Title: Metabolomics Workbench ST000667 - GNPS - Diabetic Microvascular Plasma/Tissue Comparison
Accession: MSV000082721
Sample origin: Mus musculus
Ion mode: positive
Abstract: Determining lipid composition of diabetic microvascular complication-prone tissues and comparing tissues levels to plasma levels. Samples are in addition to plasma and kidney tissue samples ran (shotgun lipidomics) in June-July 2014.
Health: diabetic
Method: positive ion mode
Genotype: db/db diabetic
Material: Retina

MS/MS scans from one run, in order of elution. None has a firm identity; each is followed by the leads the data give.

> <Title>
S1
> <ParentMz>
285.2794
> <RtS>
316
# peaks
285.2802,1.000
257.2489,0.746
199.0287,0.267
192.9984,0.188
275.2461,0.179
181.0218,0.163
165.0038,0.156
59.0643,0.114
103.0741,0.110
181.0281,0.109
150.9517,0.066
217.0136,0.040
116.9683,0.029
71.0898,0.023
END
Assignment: Best ion formula, uncertain: C18H37O2+. A better scan would help confirm this.

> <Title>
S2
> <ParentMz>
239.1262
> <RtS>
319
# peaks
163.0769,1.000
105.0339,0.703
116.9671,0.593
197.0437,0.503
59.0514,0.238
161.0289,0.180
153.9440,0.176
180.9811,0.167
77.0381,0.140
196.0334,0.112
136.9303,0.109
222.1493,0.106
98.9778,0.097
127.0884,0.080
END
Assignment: C13H19O4+; most likely C13H18O4 as [M+H]+. No structure assigned.

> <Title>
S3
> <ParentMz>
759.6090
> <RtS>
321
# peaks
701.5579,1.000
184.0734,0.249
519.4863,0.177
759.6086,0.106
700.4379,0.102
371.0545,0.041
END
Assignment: Candidate ion formulas, none certain: C42H83N2O9+, score 0.08.

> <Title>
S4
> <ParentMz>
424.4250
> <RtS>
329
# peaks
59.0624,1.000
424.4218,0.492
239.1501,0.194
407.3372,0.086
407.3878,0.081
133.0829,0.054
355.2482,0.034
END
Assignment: Composition C26H54N3O+; not identified further. This ion alone may not settle the call. Some main peaks are unassigned, so the spectrum may be mixed.

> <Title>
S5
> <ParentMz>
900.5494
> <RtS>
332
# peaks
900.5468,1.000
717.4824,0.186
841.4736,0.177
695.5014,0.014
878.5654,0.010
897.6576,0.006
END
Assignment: Probably PC 44:12, C52H80NO8P, as [M+Na]+. This ion alone may not settle the call.

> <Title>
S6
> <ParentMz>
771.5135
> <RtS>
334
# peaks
599.5013,1.000 [C39H67O4+]
771.5125,0.276 [C42H76O10P+ precursor]
313.2761,0.078 [C19H37O3+]
531.4883,0.051 [C32H68O3P+]
599.5436,0.036
END
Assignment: C42H76O10P+; most likely C42H75O10P as [M+H]+. No structure assigned. Likely class: Glycerophospholipids.

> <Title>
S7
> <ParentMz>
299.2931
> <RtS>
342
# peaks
257.2475,1.000 [C16H33O2+]
239.0011,0.192
187.0012,0.181
130.9387,0.174
217.0171,0.149
299.2944,0.146 [C19H39O2+ precursor]
282.2786,0.144
275.2596,0.097
243.0628,0.078
57.0725,0.060
89.0608,0.032
END
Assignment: Tentatively Isopropyl palmitate, CCCCCCCCCCCCCCCC(=O)OC(C)C or a related isomer (C19H38O2, [M+H]+). Likely class: Fatty Acyls.
Candidates for C19H38O2 [M+H]+, with the chance of each: 0.62 Isopropyl palmitate, CCCCCCCCCCCCCCCC(=O)OC(C)C; 0.05 Propyl palmitate, CCCCCCCCCCCCCCCC(=O)OCCC; 0.33 none of these

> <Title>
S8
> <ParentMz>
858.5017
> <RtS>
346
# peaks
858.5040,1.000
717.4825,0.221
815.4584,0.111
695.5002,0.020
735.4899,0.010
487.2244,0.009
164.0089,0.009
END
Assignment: Best ion formula, uncertain: C49H74NNaO8P+.
